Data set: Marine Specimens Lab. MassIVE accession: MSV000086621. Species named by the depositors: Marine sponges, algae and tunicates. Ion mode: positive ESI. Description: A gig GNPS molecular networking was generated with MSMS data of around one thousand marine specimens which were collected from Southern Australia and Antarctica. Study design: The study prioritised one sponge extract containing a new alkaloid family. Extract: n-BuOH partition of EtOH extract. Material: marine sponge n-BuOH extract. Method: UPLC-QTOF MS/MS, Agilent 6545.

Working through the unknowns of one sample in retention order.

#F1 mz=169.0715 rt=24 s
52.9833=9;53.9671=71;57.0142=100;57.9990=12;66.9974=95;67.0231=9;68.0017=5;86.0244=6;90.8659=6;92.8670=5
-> Ion formula C6H9N4O2+; adduct and structure open. A better scan would help confirm this. Much of the strong signal is not assigned to this ion.

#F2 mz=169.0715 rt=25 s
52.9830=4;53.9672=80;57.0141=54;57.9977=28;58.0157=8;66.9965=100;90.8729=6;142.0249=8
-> Ion formula C6H9N4O2+; adduct and structure open. A better scan would help confirm this. Much of the strong signal is not assigned to this ion.

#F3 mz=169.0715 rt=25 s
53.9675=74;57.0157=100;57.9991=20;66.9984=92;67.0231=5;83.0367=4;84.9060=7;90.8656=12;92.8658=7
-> Ion formula C6H9N4O2+; adduct and structure open. A better scan would help confirm this. Much of the strong signal is not assigned to this ion.

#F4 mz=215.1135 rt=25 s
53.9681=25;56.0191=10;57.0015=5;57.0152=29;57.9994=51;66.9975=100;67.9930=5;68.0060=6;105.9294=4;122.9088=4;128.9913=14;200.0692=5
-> Ion formula probably C11H16N2NaO+. Another ion of the same compound would help confirm this. Much of the strong signal is not assigned to this ion.

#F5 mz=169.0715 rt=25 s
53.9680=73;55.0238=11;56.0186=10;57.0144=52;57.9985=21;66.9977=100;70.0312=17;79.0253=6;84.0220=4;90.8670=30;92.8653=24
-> Ion formula C6H9N4O2+; adduct and structure open. A better scan would help confirm this. Much of the strong signal is not assigned to this ion.

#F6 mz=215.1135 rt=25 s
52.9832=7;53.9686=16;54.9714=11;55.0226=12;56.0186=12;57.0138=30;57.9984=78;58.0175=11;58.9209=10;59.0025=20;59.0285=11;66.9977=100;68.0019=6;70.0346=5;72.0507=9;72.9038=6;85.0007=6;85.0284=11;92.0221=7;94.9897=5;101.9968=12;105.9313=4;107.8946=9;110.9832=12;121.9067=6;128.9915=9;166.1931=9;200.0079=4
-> Ion formula probably C11H16N2NaO+. Another ion of the same compound would help confirm this. Much of the strong signal is not assigned to this ion.

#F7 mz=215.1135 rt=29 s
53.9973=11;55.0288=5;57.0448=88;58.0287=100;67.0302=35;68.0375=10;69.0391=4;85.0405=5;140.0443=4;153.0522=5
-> Ion formula probably C8H15N4O3+. (p = 0.53)

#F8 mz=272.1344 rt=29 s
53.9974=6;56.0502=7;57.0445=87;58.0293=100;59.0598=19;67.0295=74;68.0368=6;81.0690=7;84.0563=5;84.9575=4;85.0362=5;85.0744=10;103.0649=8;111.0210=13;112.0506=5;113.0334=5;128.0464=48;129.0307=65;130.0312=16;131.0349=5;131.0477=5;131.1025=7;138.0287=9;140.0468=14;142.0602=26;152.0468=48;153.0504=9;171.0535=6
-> Fragments with one fitting formula: 138.0287 C5H4N3O2+, 67.0295 C3H3N2+, 59.0598 C2H7N2+, 58.0293 C2H4NO+, 57.0445 C2H5N2+. Candidate ion formulas, none certain: C10H18N5O4+ 0.25. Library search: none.
